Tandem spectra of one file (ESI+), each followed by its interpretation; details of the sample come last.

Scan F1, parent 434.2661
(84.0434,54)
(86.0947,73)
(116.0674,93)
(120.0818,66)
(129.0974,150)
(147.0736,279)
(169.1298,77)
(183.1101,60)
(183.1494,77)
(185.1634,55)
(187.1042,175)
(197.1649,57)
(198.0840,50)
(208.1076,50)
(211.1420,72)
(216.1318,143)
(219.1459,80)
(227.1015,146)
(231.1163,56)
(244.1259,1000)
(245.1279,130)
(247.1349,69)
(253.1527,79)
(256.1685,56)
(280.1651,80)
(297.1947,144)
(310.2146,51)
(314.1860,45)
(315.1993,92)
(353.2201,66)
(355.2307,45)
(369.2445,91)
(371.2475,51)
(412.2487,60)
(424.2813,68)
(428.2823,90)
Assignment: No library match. Formula: undetermined. Low-mass fragments fit 86.0947 C5H12N+, 84.0434 C4H6NO+. Retention time: 191 s.

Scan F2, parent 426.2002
(84.0426,36)
(86.0963,68) C5H12N+
(91.0560,45)
(98.0218,32)
(110.0713,60)
(116.0691,222) C5H10NO2+
(119.0504,36)
(120.0797,715) C8H10N+
(121.0835,38)
(127.0864,90) C6H11N2O+
(129.1010,45) C6H13N2O+
(130.0469,74)
(136.0742,1000) C8H10NO+
(137.0752,66)
(141.0995,109)
(148.0588,66) C5H10NO4+
(155.0820,246)
(169.1356,32)
(185.0886,33)
(186.1226,113) C8H16N3O2+
(187.0696,52) C7H11N2O4+
(197.1280,30)
(198.1279,35)
(214.1291,51)
(229.1322,35)
(231.1152,46) C18H15+ loss of C5H13N3O5
(243.1338,45)
(244.1258,32)
(244.1535,31)
(256.1315,44) C16H18NO2+ loss of C7H10N2O3
(279.1404,32)
(283.1470,81) C22H19+ loss of CH9N3O5
(284.1247,173) C17H18NO3+ loss of C6H10N2O2
(294.1070,33)
(351.1954,73)
(369.2112,61)
Assignment: Tentatively Phe-Tyr-Pro, NC(Cc1ccccc1)C(=O)NC(Cc1ccc(O)cc1)C(=O)N1CCCC1C(=O)O or a related isomer (C23H27N3O5, [M+H]+). Likely class: Carboxylic acids and derivatives. (p = 0.59). Retention time: 200 s.
Candidates for C23H27N3O5 [M+H]+, with the chance of each: Phe-Tyr-Pro, NC(Cc1ccccc1)C(=O)NC(Cc1ccc(O)cc1)C(=O)N1CCCC1C(=O)O 0.59 | Tyr-Phe-Pro, NC(Cc1ccc(O)cc1)C(=O)NC(Cc1ccccc1)C(=O)N1CCCC1C(=O)O 0.09 | other 0.32

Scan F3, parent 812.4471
(84.0801,28)
(120.0675,39)
(147.0725,30)
(158.0890,38)
(167.0882,26)
(183.1499,51)
(186.0848,99) C7H12N3O3+
(211.1422,162) C11H19N2O2+
(217.1149,279)
(228.1626,29)
(257.1580,76) C11H21N4O3+
(263.1344,31)
(285.1525,568)
(286.1521,60) C16H20N3O2+
(287.1558,27)
(288.1490,31)
(294.1769,96)
(312.1870,851)
(313.1925,195)
(318.1610,327)
(341.1803,27)
(357.1739,30)
(382.2066,95)
(411.2517,34)
(495.2878,48)
(497.2709,47)
(510.2889,96)
(528.2999,1000)
(529.2990,230)
(530.3041,78)
(568.3430,30)
(578.3229,57)
(596.3374,148)
(597.3312,72)
(627.3672,43)
(812.4547,131)
Assignment: Ion C36H62N9O12+, likely [M+H]+ of C36H61N9O12; structure open. (p = 0.79). Retention time: 190 s.

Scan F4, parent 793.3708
(113.0702,117) C5H9N2O+
(136.0713,194) C3H10N3O3+
(171.0736,90)
(203.1005,1000)
(211.1472,106) C16H19+
(214.1518,127) C10H20N3O2+
(226.1186,94)
(240.1322,96) C11H18N3O3+
(242.1432,134) C6H20N5O5+
(261.1265,166)
(300.1532,375)
(331.1621,868)
(332.1657,107)
(339.1639,130)
(340.1449,245)
(350.1346,94)
(357.1757,194)
(366.1638,214)
(367.1745,112)
(383.1899,169)
(410.1947,177)
(411.1845,352)
(428.2148,378)
(429.2211,162)
(435.2179,215)
(447.2161,118)
(478.1869,145)
(494.2232,182)
(546.2547,140)
(560.2773,101)
(563.2800,167)
(573.2708,106)
(574.2469,136)
(591.2767,596)
(592.2725,159)
(793.3735,327) C35H53N8O13+ (precursor)
Assignment: Ion formula probably C35H53N8O13+. (p = 0.69). Retention time: 189 s.

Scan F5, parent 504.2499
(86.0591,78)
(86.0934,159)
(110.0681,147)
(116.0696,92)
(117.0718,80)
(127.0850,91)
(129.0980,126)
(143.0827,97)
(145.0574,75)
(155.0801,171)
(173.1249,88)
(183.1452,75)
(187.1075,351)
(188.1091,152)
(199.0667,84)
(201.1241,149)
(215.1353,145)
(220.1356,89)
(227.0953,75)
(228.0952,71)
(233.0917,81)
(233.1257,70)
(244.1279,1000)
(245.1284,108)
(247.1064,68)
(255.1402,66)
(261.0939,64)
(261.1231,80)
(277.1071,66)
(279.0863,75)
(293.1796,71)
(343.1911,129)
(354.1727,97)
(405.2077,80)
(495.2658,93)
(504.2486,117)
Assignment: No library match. Formula: undetermined. Low-mass fragments fit 116.0696 C5H10NO2+, 86.0591 C4H8NO+. Retention time: 184 s.

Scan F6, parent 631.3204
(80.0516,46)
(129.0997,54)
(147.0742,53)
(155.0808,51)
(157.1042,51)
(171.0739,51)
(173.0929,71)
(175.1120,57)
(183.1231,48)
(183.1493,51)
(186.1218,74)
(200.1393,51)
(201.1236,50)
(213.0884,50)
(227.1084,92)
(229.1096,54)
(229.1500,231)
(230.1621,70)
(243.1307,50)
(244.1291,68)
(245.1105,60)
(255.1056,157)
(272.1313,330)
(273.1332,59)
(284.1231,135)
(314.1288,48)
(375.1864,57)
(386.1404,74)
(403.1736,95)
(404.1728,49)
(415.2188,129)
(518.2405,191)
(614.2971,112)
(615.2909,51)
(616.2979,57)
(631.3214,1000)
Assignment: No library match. Formula: undetermined. Low-mass fragments fit 147.0742 C5H11N2O3+. Retention time: 187 s.

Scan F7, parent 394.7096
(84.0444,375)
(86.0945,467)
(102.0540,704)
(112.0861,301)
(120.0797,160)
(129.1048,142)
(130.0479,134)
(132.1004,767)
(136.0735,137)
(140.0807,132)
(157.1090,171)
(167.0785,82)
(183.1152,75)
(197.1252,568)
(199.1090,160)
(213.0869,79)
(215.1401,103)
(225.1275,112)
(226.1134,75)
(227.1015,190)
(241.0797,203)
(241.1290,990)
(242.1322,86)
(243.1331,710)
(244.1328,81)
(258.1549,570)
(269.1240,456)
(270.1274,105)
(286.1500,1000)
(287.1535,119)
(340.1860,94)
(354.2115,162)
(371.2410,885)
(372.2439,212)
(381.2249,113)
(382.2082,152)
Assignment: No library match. Formula: undetermined. Low-mass fragments fit 120.0797 C8H10N+, 102.0540 C4H8NO2+, 86.0945 C5H12N+, 84.0444 C4H6NO+. Retention time: 196 s.

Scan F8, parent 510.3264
(116.0697,38)
(120.0788,24)
(129.0996,51)
(130.0422,21)
(136.0699,21)
(145.0575,33)
(148.0606,34)
(171.1437,40)
(183.1422,25)
(187.1076,53)
(197.1242,45)
(199.0729,28)
(199.1421,157) C10H19N2O2+
(213.1212,1000) C10H17N2O3+
(214.1232,138)
(217.1435,22)
(240.1319,39)
(244.1290,67)
(244.1609,25)
(276.1717,24)
(298.2053,31)
(311.2018,33)
(312.1918,38)
(339.2073,36)
(396.2285,21)
Assignment: [M+H]+ of C25H43N5O6; probably CC(C)C(N)C(=O)NC(C(=O)NC(C(=O)N1CCCC1C(=O)N1CCCC1C(=O)O)C(C)C)C(C)C or a near isomer. Likely class: Polypeptides. (p = 0.74). Retention time: 184 s.
Candidates for C25H43N5O6 [M+H]+, with the chance of each: CC(C)C(N)C(=O)NC(C(=O)NC(C(=O)N1CCCC1C(=O)N1CCCC1C(=O)O)C(C)C)C(C)C 0.74 | other 0.26

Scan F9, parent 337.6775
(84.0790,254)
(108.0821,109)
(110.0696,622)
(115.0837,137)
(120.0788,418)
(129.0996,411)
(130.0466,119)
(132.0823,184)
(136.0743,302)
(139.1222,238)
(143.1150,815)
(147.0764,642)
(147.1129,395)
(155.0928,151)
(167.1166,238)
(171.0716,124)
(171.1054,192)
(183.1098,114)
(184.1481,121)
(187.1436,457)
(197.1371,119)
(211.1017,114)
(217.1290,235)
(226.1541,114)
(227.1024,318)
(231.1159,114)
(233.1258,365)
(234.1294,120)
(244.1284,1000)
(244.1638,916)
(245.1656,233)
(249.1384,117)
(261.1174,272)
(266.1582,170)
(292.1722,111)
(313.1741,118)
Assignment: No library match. Formula: undetermined. Low-mass fragments fit 84.0790 C5H10N+. Retention time: 183 s.

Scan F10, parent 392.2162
(86.0960,141) C5H12N+
(98.0575,40)
(110.0684,101)
(112.0879,91)
(116.0685,169) C5H10NO2+
(120.0795,81) C8H10N+
(127.0844,42) C6H11N2O+
(129.1008,137) C6H13N2O+
(130.0852,85) C6H12NO2+
(136.0737,1000) C8H10NO+
(137.0770,136)
(139.0840,43)
(140.0758,47)
(147.1128,71)
(149.0210,76) C8H5O3+
(154.0486,42) C7H8NO3+
(169.1327,68) C9H17N2O+
(173.1223,47)
(181.1324,40) C10H17N2O+
(183.1404,64)
(185.1637,86) C10H21N2O+
(197.1280,75) C10H17N2O2+ loss of C10H13NO3
(199.1085,200)
(215.1387,48)
(226.1139,42)
(227.0891,45) C11H15O5+ loss of C9H15N3
(240.1303,79) C11H18N3O3+ loss of C9H12O2
(241.1263,74)
(244.1263,65) C10H18N3O4+ loss of C10H12O
(245.1149,108) C15H17O3+ loss of C5H13N3O2
(245.1654,45)
(249.1565,131) C14H21N2O2+ loss of C6H9NO3
(258.1422,88) C11H20N3O4+ loss of C9H10O
(276.1526,104) C11H22N3O5+ loss of C9H8
(347.1716,38)
(373.2052,60)
Assignment: Ion C20H30N3O5+, likely [M+H]+ of C20H29N3O5; structure open. A better scan would help confirm this. (p = 0.82). Retention time: 184 s.
Candidates for C20H29N3O5 [M+H]+, with the chance of each: Tyr-Ile-Pro, CCC(C)C(NC(=O)C(N)Cc1ccc(O)cc1)C(=O)N1CCCC1C(=O)O 0.06 | Leu-Tyr-Pro, CC(C)CC(N)C(=O)NC(Cc1ccc(O)cc1)C(=O)N1CCCC1C(=O)O 0.04 | Tyr-Leu-Pro, CC(C)CC(NC(=O)C(N)Cc1ccc(O)cc1)C(=O)N1CCCC1C(=O)O 0.04 | Ile-Tyr-Pro, CCC(C)C(N)C(=O)NC(Cc1ccc(O)cc1)C(=O)N1CCCC1C(=O)O 0.03 | other 0.83

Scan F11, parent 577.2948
(86.0961,46) C5H12N+
(102.0517,35)
(127.0850,76) C6H11N2O+
(132.0978,62)
(136.0742,113) C8H10NO+
(155.0780,161) C5H9N5O+•
(173.0907,47) C7H13N2O3+
(175.0868,114)
(181.0947,133) C9H13N2O2+
(182.0940,54) C13H12N+
(189.0866,44) C8H9N6+
(203.0818,235)
(215.1360,54) C10H19N2O3+
(226.1171,50) C10H16N3O3+
(229.1159,36)
(229.1511,310)
(230.1618,74) C14H20N3+
(245.0829,98)
(245.1199,43)
(247.1259,74)
(261.0919,38)
(268.1629,58) C13H22N3O3+
(286.1744,517) C13H24N3O4+
(287.1751,36)
(292.1275,206) C14H18N3O4+
(293.1170,46) C8H17N6O6+
(301.0705,1000)
(302.0716,150)
(332.1217,78) C16H18N3O5+
(349.1467,72) C16H21N4O5+
(351.2028,43) C22H27N2O2+
(358.1588,112)
(376.1692,72)
(414.2300,53) C18H32N5O6+ loss of C9H9NO2
(447.1546,140) C19H23N6O7+ loss of C8H18O
(577.2940,215) C27H41N6O8+ (precursor)
Assignment: Ion C27H41N6O8+, likely [M+H]+ of C27H40N6O8; structure open. Likely class: Polypeptides. (p = 0.88). Retention time: 193 s.
Candidates for C27H40N6O8 [M+H]+, with the chance of each: CC(C)CC(NC(=O)C1CCCN1C(=O)CNC(=O)C(CCC(N)=O)NC(=O)C(N)Cc1ccc(O)cc1)C(=O)O (in silico) 0.08 | CCC(C)C(NC(=O)C1CCCN1C(=O)CNC(=O)C(CCC(N)=O)NC(=O)C(N)Cc1ccc(O)cc1)C(=O)O (in silico) 0.03 | other 0.89

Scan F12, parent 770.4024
(101.0687,27)
(130.0482,25)
(173.0928,38)
(173.1297,26)
(186.0895,38)
(198.1187,51)
(226.1170,428) C10H16N3O3+
(227.1187,44)
(229.1521,41) C11H21N2O3+
(244.1262,47) C10H18N3O4+
(268.1318,31)
(271.1856,42) C11H23N6O2+
(272.1588,34)
(299.1693,128)
(327.1783,26)
(338.1350,25)
(339.1990,27)
(355.1574,224)
(356.1563,35)
(357.1746,37)
(375.1933,31)
(396.2362,32)
(411.2078,25)
(454.2263,34)
(455.2086,71)
(472.2392,1000)
(473.2425,209)
(483.2363,25)
(507.2682,39)
(585.3290,39)
(636.3024,59)
(653.3235,48)
(654.3094,38)
(752.3981,68)
(753.3900,41)
(770.4017,218) C33H56N9O12+ (precursor)
Assignment: Ion formula probably C33H56N9O12+. (p = 0.65). Retention time: 200 s.

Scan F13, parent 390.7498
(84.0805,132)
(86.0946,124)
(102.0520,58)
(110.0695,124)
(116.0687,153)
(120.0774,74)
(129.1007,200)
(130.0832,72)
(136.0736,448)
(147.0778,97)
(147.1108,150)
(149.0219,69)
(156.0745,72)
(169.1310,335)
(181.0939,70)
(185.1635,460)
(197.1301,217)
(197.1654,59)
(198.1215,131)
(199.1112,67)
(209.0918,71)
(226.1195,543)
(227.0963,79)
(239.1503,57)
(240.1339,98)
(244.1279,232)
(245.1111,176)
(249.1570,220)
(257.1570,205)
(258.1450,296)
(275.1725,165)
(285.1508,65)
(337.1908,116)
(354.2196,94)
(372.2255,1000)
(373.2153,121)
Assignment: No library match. Formula: undetermined. Low-mass fragments fit 147.1108 C6H15N2O2+, 116.0687 C5H10NO2+, 86.0946 C5H12N+, 84.0805 C5H10N+. Retention time: 181 s.

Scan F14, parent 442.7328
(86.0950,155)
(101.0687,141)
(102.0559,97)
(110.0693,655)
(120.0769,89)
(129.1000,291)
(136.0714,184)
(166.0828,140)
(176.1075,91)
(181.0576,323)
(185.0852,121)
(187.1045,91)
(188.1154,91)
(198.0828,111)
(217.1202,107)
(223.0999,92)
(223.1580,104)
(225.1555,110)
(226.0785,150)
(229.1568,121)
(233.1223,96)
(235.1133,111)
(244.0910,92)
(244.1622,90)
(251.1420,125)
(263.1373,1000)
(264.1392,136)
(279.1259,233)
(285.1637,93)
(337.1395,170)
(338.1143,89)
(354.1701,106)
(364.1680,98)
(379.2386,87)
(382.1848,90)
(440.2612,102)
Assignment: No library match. Formula: undetermined. Low-mass fragments fit 86.0950 C5H12N+. Retention time: 188 s.

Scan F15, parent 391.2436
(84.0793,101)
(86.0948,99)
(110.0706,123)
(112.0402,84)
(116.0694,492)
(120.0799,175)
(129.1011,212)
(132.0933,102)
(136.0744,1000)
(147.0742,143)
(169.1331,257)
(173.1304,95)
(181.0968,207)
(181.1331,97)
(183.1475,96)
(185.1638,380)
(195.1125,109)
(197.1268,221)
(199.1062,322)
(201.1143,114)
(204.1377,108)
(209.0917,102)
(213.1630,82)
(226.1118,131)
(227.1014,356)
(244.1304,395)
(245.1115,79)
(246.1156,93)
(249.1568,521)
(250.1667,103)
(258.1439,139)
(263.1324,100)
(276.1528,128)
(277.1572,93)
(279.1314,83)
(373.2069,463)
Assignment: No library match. Formula: undetermined. Low-mass fragments fit 173.1304 C13H17+, 169.1331 C9H17N2O+, 147.0742 C5H11N2O3+, 120.0799 C8H10N+, 116.0694 C5H10NO2+, 86.0948 C5H12N+, 84.0793 C5H10N+. Retention time: 185 s.

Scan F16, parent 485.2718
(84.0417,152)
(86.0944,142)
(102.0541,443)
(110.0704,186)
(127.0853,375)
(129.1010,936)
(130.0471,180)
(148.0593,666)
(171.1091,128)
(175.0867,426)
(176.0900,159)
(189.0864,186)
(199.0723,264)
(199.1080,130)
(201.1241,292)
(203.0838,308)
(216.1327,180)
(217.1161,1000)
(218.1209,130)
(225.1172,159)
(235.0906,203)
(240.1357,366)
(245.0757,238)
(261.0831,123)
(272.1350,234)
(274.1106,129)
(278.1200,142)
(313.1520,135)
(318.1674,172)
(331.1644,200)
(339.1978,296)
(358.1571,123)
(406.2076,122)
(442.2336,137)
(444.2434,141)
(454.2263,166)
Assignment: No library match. Formula: undetermined. Losses from the precursor: CH5N to 454.2263. Low-mass fragments fit 102.0541 C4H8NO2+, 86.0944 C5H12N+. Retention time: 186 s.

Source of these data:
Organism: Mus musculus
Acquired on: maXis
Preparation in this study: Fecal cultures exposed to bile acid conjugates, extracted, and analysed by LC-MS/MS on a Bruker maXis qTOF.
Treatment: Ile-conjugated bile acid
Material: fecal culture
Method: LC-MS maXis
Dose: 50 uM
Data set: Fecul Cultures with Microbially Conjugated Bile Acids
